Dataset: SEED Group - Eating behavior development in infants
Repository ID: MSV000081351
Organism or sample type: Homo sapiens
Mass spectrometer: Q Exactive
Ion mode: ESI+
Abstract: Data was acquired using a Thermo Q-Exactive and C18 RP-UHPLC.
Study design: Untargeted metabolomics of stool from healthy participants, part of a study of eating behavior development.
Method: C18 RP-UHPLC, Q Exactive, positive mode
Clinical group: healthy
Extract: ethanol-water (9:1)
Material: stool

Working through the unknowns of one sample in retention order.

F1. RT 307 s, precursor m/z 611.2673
strong (>30%): 81.0700 [C6H9+] 89.0597 [C4H9O2+] 91.0542 [C7H7+] 95.0855 [C7H11+] 131.0855 [C10H11+] 171.1168 [C13H15+] 249.0537 [C16H9O3+] 431.2029 [C22H32NaO7+] 491.2246 551.2456 [C26H40NaO11+] 611.2657 [C28H44NaO13+ (precursor)]
medium (5-30%): 93.0699 [C7H9+] 117.0698 [C9H9+] 119.0855 [C9H11+] 130.0499 143.0857 [C11H11+] 229.1587 [C16H21O+] 371.1824 [C20H28NaO5+]
Best ion formula, uncertain: C28H44NaO13+. (p = 0.59)

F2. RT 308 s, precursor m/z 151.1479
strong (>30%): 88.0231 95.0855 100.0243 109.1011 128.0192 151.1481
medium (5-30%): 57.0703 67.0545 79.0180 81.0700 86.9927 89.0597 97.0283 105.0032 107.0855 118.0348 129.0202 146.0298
The ion is C11H19+. Much of the strong signal is not assigned to this ion.

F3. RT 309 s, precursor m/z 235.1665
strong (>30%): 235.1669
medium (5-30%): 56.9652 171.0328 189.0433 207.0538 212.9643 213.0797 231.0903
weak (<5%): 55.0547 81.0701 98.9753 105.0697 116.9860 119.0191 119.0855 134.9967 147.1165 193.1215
The ion is C13H24NaO2+. Another ion of the same compound would help confirm this.

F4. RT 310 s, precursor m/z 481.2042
strong (>30%): 159.1168 [C12H15+] 421.1798 481.2011 [C22H34NaO10+ (precursor)]
medium (5-30%): 69.0701 [C5H9+] 81.0700 [C6H9+] 93.0699 [C7H9+] 95.0854 [C7H11+] 101.0597 [C5H9O2+] 105.0697 [C8H9+] 109.1010 [C8H13+] 119.0854 [C9H11+] 131.0853 [C10H11+] 133.1011 145.1010 [C11H13+] 219.1377 [C14H19O2+] 241.1200 [C14H18NaO2+] 301.1404 [C16H22NaO4+] 361.1615 [C18H26NaO6+]
C22H34NaO10+; most likely C22H34O10 as [M+Na]+. No structure assigned. (p = 0.82)

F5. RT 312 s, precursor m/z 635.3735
strong (>30%): 459.3441 [C27H48NaO4+]
medium (5-30%): 67.0545 [C5H7+] 81.0699 [C6H9+] 87.0441 [C4H7O2+] 89.0597 [C4H9O2+] 93.0700 [C7H9+] 95.0853 [C7H11+] 113.9636 131.9743 133.0859 199.0209 [C6H8NaO6+] 211.9309 213.9694 231.9802 259.1693 [C17H23O2+] 460.3489 495.2071 563.3773
C33H56NaO10+; most likely C33H56O10 as [M+Na]+. No structure assigned. (p = 0.84)

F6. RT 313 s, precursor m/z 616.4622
strong (>30%): 59.0496 [C3H7O+] 117.0909 [C6H13O2+]
medium (5-30%): 57.0339 [C3H5O+] 115.0753 [C6H11O2+] 175.1328 [C9H19O3+]
weak (<5%): 233.1745 [C12H25O4+]
Likely PPG (10), CC(O)COC(C)COC(C)COC(C)COC(C)COC(C)COC(C)COC(C)COC(C)COC(C)CO (C30H62O11, [M+NH4]+). Likely class: Organooxygen compounds. (p = 0.81).
Candidates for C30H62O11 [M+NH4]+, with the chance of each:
  PPG (10), CC(O)COC(C)COC(C)COC(C)COC(C)COC(C)COC(C)COC(C)COC(C)COC(C)CO, p=0.81
  CC(O)COC(C)COC(C)COC(C)COC(C)COCC(C)OCC(C)OCC(C)OCC(C)OCC(C)O, p=0.06
  something else, p=0.13

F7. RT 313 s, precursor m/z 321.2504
strong (>30%): 81.0700 [C6H9+] 123.1167 [C9H15+] 321.2508 [C17H34N2NaO2+ (precursor)]
medium (5-30%): 67.0545 [C5H7+] 82.0732 124.1201 183.1378 [C11H19O2+]
weak (<5%): 68.0578 95.0854 [C7H11+] 141.1274 [C9H17O+] 171.1378 [C10H19O2+] 179.1428 [C12H19O+] 184.1411 243.1588 261.1457
C17H34N2NaO2+; most likely C17H34N2O2 as [M+Na]+. No structure assigned. Another ion of the same compound would help confirm this. (p = 0.79)

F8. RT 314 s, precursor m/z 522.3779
strong (>30%): 86.0964 [C5H12N+] 132.1018 [C6H14NO2+] 319.2415 337.2521 468.3470 [C30H46NO3+]
medium (5-30%): 81.0700 [C6H9+] 95.0854 [C7H11+] 107.0854 [C8H11+] 145.1010 [C11H13+] 159.1167 [C12H15+] 209.1324 [C16H17+] 213.1636 [C16H21+] 214.1438 [C11H20NO3+] 227.1432 [C16H19O+] 227.1785 [C17H23+] 290.1555 469.3498 486.3568 [C30H48NO4+]
Likely Leucocholic acid, CC(C)CC(NC(=O)CCC(C)C1CCC2C3C(O)CC4CC(O)CCC4(C)C3CC(O)C12C)C(=O)O or a close isomer (C30H51NO6, [M+H]+). Likely class: Steroids and steroid derivatives. (p = 0.89)
